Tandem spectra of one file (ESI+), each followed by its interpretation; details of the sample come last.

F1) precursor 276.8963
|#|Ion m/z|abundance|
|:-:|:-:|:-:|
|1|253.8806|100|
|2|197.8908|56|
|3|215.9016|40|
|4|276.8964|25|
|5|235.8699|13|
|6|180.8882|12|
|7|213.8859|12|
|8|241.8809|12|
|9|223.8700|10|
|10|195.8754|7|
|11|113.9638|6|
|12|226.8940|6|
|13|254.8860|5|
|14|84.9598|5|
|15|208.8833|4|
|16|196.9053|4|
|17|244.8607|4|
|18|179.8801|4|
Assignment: Likely inorganic or metal-containing ion. Eluted at 8.4 min.

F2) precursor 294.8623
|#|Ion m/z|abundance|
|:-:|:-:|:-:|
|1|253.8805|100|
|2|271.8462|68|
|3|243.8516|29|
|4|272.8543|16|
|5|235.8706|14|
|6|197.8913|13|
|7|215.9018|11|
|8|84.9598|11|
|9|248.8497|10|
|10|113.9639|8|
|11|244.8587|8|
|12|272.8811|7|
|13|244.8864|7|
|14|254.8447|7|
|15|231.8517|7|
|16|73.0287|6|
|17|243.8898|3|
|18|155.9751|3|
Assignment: Likely inorganic or metal-containing ion. Eluted at 8.4 min.

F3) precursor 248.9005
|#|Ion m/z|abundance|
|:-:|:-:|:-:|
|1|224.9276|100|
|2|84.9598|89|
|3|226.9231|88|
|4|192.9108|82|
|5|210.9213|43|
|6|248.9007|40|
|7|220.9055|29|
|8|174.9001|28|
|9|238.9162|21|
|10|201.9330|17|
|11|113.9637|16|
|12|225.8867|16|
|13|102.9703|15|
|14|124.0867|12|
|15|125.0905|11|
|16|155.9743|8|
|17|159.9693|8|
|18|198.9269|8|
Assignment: Likely inorganic or metal-containing ion. Eluted at 8.3 min.

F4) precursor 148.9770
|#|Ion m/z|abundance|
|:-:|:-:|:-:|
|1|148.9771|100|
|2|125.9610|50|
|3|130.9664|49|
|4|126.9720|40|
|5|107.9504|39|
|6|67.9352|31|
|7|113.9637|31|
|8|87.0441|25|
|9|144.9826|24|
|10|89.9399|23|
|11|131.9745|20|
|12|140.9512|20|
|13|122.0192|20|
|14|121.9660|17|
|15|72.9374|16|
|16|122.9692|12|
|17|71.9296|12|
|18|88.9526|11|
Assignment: Likely inorganic or metal-containing ion. Eluted at 8.4 min.

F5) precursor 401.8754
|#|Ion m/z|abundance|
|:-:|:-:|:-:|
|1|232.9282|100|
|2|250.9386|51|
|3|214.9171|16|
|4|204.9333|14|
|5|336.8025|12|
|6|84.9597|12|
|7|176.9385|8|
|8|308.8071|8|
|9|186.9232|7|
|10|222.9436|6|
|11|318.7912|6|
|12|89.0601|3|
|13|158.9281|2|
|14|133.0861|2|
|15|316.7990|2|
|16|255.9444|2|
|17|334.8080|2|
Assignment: Likely inorganic or metal-containing ion. Eluted at 8.4 min.

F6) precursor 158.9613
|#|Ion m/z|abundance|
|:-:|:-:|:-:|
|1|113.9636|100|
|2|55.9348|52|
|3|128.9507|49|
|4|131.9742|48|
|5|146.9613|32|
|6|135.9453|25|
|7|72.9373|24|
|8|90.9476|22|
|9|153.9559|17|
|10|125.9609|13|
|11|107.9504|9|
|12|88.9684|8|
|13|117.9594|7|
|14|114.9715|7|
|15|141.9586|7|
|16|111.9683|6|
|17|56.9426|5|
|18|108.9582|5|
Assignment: Likely inorganic or metal-containing ion. Eluted at 8.4 min.

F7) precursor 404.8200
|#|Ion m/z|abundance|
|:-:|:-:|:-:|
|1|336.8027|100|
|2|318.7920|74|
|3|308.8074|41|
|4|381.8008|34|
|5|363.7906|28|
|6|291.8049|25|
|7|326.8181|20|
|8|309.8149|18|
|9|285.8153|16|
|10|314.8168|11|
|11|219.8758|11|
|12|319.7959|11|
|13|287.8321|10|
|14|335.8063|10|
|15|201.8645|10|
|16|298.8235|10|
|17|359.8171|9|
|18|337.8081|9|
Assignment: Likely inorganic or metal-containing ion. Eluted at 8.4 min.

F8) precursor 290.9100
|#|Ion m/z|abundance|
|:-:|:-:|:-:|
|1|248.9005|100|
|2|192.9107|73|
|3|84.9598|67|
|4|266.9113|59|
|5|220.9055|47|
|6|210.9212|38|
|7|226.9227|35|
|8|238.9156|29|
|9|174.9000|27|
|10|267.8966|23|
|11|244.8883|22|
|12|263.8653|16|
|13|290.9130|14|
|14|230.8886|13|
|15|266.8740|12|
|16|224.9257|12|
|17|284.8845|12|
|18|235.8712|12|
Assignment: Likely inorganic or metal-containing ion. Eluted at 8.4 min.

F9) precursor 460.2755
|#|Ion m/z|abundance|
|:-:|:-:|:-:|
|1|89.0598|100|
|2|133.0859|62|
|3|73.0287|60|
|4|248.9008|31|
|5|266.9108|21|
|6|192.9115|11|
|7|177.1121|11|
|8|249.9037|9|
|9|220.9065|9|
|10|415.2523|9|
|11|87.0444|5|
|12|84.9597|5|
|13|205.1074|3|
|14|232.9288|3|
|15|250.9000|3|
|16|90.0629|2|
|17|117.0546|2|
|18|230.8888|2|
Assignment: Ion C19H42NO11+, likely [M+NH4]+ of C19H38O11; structure open. Class: Carboxylic acids and derivatives. A better scan would help confirm this. Eluted at 8.4 min.
Structure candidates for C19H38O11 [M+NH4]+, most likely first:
- O=COCCOCCOCCOCCOCCOCCOCCOCCOCCO (in silico): 0.17
- other: 0.83
Annotated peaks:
- 73.0287 C3H5O2+
- 87.0444 C4H7O2+
- 89.0598 C4H9O2+
- 133.0859 C6H13O3+
- 177.1121 C8H17O4+
- 415.2523 C18H39O10+ loss of CH3NO

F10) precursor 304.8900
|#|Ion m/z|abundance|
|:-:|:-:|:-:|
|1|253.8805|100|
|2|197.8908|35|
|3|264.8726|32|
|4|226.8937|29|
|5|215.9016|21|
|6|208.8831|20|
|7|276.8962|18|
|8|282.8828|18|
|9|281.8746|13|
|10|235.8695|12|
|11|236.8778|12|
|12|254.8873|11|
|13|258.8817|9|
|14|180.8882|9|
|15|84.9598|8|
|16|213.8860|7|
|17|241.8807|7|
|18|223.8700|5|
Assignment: Likely inorganic or metal-containing ion. Eluted at 8.4 min.

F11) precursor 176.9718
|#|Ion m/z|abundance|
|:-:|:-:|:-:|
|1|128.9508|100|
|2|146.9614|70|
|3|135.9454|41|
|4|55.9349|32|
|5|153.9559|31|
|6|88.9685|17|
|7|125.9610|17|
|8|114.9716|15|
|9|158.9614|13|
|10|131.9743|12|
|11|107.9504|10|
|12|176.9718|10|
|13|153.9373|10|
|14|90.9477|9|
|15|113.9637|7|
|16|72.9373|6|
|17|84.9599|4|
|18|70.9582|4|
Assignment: Likely inorganic or metal-containing ion. Eluted at 8.4 min.

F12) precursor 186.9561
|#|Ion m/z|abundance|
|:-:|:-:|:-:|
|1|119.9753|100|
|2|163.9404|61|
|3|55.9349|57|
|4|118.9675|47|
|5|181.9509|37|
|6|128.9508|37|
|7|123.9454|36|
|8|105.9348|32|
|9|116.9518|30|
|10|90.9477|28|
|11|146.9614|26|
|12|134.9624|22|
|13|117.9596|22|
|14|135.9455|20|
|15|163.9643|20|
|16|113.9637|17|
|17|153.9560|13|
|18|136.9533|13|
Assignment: Likely inorganic or metal-containing ion. Eluted at 8.4 min.

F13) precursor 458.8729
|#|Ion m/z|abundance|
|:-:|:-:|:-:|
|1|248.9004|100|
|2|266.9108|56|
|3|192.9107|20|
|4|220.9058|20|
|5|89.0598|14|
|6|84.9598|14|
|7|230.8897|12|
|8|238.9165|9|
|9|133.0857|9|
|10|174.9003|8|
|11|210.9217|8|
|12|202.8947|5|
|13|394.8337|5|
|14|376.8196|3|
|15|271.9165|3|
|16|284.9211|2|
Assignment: Likely inorganic or metal-containing ion. Eluted at 8.4 min.

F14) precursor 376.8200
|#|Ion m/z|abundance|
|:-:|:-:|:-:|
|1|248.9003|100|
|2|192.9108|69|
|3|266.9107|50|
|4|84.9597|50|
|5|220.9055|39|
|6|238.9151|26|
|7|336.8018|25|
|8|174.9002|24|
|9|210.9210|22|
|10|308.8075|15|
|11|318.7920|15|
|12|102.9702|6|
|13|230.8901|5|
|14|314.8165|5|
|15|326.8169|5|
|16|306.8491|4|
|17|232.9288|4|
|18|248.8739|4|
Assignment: Likely inorganic or metal-containing ion. Eluted at 8.4 min.

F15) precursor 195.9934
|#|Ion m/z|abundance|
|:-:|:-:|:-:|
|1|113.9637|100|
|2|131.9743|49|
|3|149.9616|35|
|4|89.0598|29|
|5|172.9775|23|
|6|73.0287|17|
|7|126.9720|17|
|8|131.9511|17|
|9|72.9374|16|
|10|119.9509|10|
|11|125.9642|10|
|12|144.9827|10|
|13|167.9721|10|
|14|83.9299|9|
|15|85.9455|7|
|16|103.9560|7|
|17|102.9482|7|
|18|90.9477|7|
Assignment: Likely inorganic or metal-containing ion. Eluted at 8.4 min.

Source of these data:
Source given for the study: environmental samples
MS platform: Q Exactive
Preparation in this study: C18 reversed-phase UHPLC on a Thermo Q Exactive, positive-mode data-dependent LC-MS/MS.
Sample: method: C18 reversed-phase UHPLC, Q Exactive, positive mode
Data set: EMP 500 Metabolomics
Tags: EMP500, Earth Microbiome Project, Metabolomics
